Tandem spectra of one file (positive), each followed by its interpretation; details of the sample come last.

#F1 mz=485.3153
95.0854[0.05] [C7H11+] 109.1008[0.05] [C8H13+] 121.1007[0.05] [C9H13+] 135.1162[0.09] [C10H15+] 144.0800[0.30] [C10H10N+] 149.1321[0.06] [C11H17+] 164.0698[0.05] [C9H10NO2+] 191.1786[1.00] 192.1821[0.14] 295.1432[0.09] [C18H19N2O2+] 354.2422[0.05] [C23H32NO2+] 485.3152[0.24] [C32H41N2O2+ (precursor)]
-> Ion C32H41N2O2+, likely [M+H]+ of C32H40N2O2; structure open. RT = 15.5 min

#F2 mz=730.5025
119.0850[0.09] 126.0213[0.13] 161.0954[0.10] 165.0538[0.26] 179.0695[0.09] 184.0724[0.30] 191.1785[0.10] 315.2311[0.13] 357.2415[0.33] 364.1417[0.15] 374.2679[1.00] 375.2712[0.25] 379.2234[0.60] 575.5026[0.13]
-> Small ions: 119.0850 C9H11+. RT = 15.3 min

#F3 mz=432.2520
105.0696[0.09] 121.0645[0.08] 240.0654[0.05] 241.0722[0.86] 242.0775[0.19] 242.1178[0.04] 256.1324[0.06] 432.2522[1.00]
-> Small ions: 105.0696 C8H9+. Ranked ion formulas (unconfirmed): C20H38N3O5S+ (score 0.19, explains 100%). RT = 15.7 min

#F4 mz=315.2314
95.0856[0.05] [C7H11+] 123.0435[1.00] [C7H7O2+] 124.0467[0.08] 191.1786[0.24] 315.2310[0.61] [C21H31O2+ (precursor)]
-> Ion C21H31O2+, likely [M+H]+ of C21H30O2; structure open. RT = 15.3 min.
Possible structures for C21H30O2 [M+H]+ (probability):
- CC1CCC2C(C)(C)CCCC23Oc2ccc(O)cc2CC13C, p=25%
- 5-(8,11,14-pentadecatrienyl)resorcinol, C=CCC=CCC=CCCCCCCCc1cc(O)cc(O)c1, p=5%
- 3-[(8E,11E,13E)-pentadeca-8,11,13-trienyl]benzene-1,2-diol, CC=CC=CCC=CCCCCCCCc1cccc(O)c1O, p=5%
- not listed, p=65%

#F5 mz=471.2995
144.0802[1.00] [C10H10N+] 145.0835[0.11] 164.0699[0.05] [C9H10NO2+] 191.1788[0.14] 281.1274[0.09] [C17H17N2O2+] 295.1433[0.14] [C18H19N2O2+] 471.2995[0.26] [C31H39N2O2+ (precursor)]
-> [M+H]+ of C31H38N2O2; a weak lead is CC1=CCCC2C1(C)CCC(C)C2(C)CC1=CC(=O)C(NCCc2c[nH]c3ccccc23)=CC1=O or something close to it. Likely class: Prenol lipids. RT = 15.1 min.
Possible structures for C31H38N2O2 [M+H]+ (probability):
- CC1=CCCC2C1(C)CCC(C)C2(C)CC1=CC(=O)C(NCCc2c[nH]c3ccccc23)=CC1=O, p=20%
- CC1=CCCC2C1(C)CCC(C)C2(C)CC1=CC(=O)C=C(NCCc2c[nH]c3ccccc23)C1=O, p=17%
- not listed, p=63%

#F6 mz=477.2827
95.0852[0.15] [C7H11+] 107.0855[0.07] [C8H11+] 109.1012[0.12] [C8H13+] 121.1007[0.14] [C9H13+] 135.1162[0.22] [C10H15+] 149.1319[0.14] [C11H17+] 191.1788[1.00] 192.1819[0.16] 254.0799[0.12] [C12H14O6+•] 284.0921[0.07] 285.0991[0.07] 331.2616[0.05] [C22H35O2+] 474.3131[0.08] 477.2818[0.37] [C27H41O7+ (precursor)]
-> Tentative composition C27H41O7+. RT = 15.1 min

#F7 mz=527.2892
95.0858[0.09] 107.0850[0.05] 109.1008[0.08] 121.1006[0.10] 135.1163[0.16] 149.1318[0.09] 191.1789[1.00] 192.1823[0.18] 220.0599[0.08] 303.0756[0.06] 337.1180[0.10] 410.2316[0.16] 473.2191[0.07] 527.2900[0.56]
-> Small ions: 135.1163 C10H15+, 121.1006 C9H13+, 109.1008 C8H13+, 107.0850 C8H11+, 95.0858 C7H11+. RT = 15.7 min

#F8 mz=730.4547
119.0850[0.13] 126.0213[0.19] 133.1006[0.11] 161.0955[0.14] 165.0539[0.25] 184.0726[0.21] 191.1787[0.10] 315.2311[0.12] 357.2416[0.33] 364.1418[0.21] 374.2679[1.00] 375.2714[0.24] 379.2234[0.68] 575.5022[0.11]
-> Small ions: 133.1006 C10H13+, 119.0850 C9H11+. RT = 15.3 min

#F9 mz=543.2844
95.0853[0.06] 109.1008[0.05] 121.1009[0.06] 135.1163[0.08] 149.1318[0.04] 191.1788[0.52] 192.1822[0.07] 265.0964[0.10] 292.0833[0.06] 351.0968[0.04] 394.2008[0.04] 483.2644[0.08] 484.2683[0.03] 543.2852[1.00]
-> Mass differences fit C2H4O2 to 483.2644. Small ions: 135.1163 C10H15+, 121.1009 C9H13+, 109.1008 C8H13+, 95.0853 C7H11+. RT = 15.4 min

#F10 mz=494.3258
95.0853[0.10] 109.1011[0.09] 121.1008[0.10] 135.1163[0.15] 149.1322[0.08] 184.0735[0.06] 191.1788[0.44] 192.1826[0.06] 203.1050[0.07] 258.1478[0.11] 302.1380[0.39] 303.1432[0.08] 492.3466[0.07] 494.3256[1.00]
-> Small ions: 149.1322 C11H17+, 135.1163 C10H15+, 121.1008 C9H13+, 109.1011 C8H13+, 95.0853 C7H11+. RT = 15.7 min

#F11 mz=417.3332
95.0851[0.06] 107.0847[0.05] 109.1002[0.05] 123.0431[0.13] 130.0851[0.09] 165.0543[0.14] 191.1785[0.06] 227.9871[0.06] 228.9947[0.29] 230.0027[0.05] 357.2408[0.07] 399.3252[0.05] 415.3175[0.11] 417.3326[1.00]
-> Small ions: 95.0851 C7H11+. RT = 15.2 min

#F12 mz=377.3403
81.0705[0.38] [C6H9+] 95.0851[1.00] [C7H11+] 107.0854[0.40] [C8H11+] 109.1011[0.47] [C8H13+] 121.1015[0.37] [C9H13+] 123.0435[0.49] [C7H7O2+] 123.1164[0.30] [C9H15+] 135.1167[0.28] [C10H15+] 165.0543[0.33] 191.1778[0.30] 358.2461[0.69] 359.3276[0.37] 375.3221[0.29] 377.3403[0.48] [C25H45O2+ (precursor)]
-> Tentative composition C25H45O2+. RT = 15.2 min.
Possible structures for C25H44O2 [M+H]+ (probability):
- COC(C)(C=CC=C(C)CCC=C(C)CCCC(C)CCC=C(C)C)OC, p=13%
- 3,7,11,15,19-pentamethylicosa-2,6,14,18-tetraene-1,10-diol, CC(C)=CCCC(C)=CCCC(C)C(O)CCC(C)=CCCC(C)=CCO, p=7%
- scalarane-17alpha-19-diol, CC1(C)CCCC2(C)C1CCC1(C)C2CCC2(C)C(CO)C(C)(O)CCC21, p=3%
- not listed, p=77%

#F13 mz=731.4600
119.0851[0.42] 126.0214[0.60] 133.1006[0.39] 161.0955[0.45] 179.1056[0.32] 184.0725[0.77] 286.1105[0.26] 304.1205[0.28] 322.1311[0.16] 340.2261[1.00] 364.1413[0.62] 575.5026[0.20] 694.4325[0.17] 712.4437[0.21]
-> Small ions: 133.1006 C10H13+, 119.0851 C9H11+. Ranked ion formulas (unconfirmed): C37H68N2O10P+ (score 0.10, explains 100%). RT = 15.2 min

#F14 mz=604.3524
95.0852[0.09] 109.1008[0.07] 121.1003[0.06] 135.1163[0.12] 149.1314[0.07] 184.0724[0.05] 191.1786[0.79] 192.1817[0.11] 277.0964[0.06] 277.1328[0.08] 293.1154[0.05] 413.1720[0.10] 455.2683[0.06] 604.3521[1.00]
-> Small ions: 135.1163 C10H15+, 109.1008 C8H13+, 95.0852 C7H11+. RT = 15.2 min

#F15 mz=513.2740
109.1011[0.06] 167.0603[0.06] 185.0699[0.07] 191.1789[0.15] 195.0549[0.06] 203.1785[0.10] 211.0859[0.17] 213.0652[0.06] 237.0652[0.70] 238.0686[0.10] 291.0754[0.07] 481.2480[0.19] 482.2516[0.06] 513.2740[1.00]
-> Mass differences fit CH4O to 481.2480. Ranked ion formulas (unconfirmed): C32H37N2O4+ (score 0.72, explains 90%); C24H41N4O6S+ (score 0.17, explains 100%). The first would be C32H36N2O4 as [M+H]+. Assuming C32H37N2O4+: assigned ions: 481.2480 C31H33N2O3+, 291.0754 C17H11N2O3+, 237.0652 C14H9N2O2+, 213.0652 C12H9N2O2+, 211.0859 C13H11N2O+, 203.1785 C15H23+, 195.0549 C12H7N2O+, 185.0699 C11H9N2O+, 167.0603 C11H7N2+, 109.1011 C8H13+. RT = 15.8 min

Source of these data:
Organism: Smenospongia (sponge)
Preparation in this study: Freeze-dried sponge tissue extracted in dichloromethane-methanol 1:1, resuspended in methanol; C18 reversed-phase UPLC, Bruker ImpactII Qq-TOF, positive ESI, data-dependent MS/MS.
Sample: extract: dichloromethane-methanol (1:1); method: C18 reversed phase, positive ESI, Bruker ImpactII Qq-TOF; material: frozen sponge tissue; setting: Florida Keys
Study: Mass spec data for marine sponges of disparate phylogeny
Tags: Marine sponge, Natural products
Repository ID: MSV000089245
